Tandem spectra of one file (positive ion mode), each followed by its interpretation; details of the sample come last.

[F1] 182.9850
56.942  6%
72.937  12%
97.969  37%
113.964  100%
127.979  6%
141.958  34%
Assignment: Reads as inorganic or metal-containing ion. RT 1 s.

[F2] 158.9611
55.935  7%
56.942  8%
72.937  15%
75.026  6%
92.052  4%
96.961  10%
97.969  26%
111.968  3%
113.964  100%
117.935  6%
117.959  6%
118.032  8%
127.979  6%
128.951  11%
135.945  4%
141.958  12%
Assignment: Reads as inorganic or metal-containing ion. RT 1 s.

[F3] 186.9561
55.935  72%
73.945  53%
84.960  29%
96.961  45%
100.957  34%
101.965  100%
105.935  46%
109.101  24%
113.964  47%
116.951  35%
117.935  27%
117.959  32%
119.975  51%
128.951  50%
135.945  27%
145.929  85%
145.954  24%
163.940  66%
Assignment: Reads as inorganic or metal-containing ion. RT 2 s.

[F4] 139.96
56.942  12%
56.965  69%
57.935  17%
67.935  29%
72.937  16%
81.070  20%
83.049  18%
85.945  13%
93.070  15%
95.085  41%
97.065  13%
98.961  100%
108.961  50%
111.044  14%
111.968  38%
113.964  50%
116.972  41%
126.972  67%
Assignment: Reads as inorganic or metal-containing ion. RT 8 s.

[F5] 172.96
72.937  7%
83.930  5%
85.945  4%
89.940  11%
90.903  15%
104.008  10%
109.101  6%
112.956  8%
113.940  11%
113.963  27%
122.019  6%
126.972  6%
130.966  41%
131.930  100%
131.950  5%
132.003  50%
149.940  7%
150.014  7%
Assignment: Reads as inorganic or metal-containing ion. RT 10 s.

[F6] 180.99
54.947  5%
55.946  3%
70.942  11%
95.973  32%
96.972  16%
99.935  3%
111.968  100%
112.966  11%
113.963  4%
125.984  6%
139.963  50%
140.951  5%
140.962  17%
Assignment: Reads as inorganic or metal-containing ion. RT 10 s.

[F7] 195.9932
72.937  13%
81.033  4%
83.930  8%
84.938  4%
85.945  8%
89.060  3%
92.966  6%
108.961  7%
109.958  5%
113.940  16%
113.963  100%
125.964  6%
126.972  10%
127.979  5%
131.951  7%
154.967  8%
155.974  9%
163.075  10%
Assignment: Reads as inorganic or metal-containing ion. RT 10 s.

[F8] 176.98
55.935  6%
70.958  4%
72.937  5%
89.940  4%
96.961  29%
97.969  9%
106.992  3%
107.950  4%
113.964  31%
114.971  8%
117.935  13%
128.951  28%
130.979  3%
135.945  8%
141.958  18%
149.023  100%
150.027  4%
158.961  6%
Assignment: Reads as inorganic or metal-containing ion. RT 10 s.

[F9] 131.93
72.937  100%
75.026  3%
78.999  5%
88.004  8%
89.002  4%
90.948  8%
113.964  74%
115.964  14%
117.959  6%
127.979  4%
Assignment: Reads as inorganic or metal-containing ion. RT 11 s.

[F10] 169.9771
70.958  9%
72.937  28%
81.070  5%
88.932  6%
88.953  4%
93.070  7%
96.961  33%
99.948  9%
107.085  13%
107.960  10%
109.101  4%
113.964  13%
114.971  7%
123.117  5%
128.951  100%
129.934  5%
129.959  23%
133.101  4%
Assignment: Reads as iron adduct ion (FeC4H6N2O2+). RT 15 s.

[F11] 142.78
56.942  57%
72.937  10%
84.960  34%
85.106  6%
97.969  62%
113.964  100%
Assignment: Reads as inorganic or metal-containing ion. RT 16 s.

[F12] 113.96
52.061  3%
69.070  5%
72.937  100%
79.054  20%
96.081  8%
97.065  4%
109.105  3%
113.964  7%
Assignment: Reads as inorganic or metal-containing ion. RT 17 s.

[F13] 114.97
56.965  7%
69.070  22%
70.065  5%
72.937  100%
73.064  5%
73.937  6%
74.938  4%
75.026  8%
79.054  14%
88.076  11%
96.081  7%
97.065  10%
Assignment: Reads as iron adduct ion (FeH3N4+). RT 17 s.

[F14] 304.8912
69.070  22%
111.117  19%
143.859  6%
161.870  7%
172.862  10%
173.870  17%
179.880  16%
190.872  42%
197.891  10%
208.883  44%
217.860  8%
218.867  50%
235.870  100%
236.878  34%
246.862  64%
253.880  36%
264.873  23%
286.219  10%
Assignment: Reads as inorganic or metal-containing ion. RT 17 s.

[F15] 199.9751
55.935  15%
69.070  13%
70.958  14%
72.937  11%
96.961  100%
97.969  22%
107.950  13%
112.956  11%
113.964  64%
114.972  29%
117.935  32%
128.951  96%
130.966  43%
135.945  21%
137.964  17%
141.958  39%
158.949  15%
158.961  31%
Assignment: Reads as inorganic or metal-containing ion. RT 18 s.

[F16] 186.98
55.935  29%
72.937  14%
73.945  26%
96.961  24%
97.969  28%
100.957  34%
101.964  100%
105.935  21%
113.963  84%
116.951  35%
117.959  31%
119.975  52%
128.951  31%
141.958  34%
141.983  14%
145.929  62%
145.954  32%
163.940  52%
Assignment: Reads as inorganic or metal-containing ion. RT 18 s.

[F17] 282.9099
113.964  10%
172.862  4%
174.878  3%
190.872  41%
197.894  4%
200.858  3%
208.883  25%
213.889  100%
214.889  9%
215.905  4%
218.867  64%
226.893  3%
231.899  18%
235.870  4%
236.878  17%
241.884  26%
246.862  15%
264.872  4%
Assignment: Reads as inorganic or metal-containing ion. RT 19 s.

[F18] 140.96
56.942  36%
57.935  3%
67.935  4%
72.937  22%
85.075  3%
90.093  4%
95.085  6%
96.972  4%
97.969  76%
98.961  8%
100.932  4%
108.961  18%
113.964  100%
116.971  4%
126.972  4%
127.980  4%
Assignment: Reads as inorganic or metal-containing ion. RT 20 s.

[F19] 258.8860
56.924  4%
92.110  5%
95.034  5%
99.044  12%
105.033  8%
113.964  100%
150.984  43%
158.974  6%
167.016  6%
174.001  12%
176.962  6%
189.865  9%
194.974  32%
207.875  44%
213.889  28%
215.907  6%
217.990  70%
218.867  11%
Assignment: Reads as inorganic or metal-containing ion. RT 20 s.

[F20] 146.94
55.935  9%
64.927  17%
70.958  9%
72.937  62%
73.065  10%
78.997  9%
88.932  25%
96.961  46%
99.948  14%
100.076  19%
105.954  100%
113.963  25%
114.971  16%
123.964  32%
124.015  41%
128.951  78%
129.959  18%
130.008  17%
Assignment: Reads as inorganic or metal-containing ion. RT 21 s.

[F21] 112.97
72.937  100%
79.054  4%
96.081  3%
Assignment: Reads as inorganic or metal-containing ion. A better scan would help confirm this. RT 22 s.

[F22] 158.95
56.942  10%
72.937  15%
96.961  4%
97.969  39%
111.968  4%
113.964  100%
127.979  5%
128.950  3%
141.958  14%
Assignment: Reads as inorganic or metal-containing ion. RT 23 s.

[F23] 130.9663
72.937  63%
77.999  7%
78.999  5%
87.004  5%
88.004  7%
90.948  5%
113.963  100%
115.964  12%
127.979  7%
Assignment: Reads as iron adduct ion (FeC2H5NO2+). RT 24 s.

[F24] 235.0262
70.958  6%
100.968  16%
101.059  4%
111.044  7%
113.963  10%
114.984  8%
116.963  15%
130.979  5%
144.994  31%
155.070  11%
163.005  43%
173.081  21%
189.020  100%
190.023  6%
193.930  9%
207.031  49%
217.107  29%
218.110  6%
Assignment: Reads as iron adduct ion (FeC7H15O5+). RT 24 s.

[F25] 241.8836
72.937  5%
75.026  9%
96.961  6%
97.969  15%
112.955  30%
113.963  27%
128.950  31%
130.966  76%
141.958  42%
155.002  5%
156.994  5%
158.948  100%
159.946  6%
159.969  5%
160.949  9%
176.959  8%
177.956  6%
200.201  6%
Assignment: Reads as inorganic or metal-containing ion. RT 25 s.

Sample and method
The study covers: Bacteria, Fungi
MS platform: Q Exactive Plus
Preparation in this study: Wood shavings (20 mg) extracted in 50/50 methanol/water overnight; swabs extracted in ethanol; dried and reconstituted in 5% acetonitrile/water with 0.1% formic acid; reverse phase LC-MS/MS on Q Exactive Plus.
Method: reverse phase LC-MS/MS, Q Exactive Plus
Extract: ethanol swab extract
Material: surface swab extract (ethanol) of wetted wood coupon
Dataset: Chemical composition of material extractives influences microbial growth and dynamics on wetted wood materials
Keywords: metabolomics, built environment, wood
